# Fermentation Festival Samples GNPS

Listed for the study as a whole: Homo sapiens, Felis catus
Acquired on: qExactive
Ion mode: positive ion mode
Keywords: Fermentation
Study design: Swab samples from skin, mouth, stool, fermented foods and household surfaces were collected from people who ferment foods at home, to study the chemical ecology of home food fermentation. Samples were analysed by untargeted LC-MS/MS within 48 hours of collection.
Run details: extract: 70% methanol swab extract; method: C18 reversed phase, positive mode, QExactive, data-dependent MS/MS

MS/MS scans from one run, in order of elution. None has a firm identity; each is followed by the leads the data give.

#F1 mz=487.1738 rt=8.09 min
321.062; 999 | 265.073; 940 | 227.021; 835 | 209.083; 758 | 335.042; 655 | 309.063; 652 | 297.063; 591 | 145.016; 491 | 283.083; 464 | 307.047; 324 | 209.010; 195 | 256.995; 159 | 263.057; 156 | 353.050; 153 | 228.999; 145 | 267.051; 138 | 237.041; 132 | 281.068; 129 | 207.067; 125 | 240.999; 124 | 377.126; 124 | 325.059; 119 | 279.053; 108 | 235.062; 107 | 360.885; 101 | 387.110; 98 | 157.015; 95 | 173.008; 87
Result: Not annotated.

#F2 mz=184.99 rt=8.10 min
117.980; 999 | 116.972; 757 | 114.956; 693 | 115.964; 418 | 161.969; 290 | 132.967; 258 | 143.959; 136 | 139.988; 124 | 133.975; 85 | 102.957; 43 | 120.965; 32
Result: Reads as inorganic or metal-containing ion. Estimated probability 0.80.

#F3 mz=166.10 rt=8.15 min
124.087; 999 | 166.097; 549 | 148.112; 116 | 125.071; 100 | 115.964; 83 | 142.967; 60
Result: Unknown.
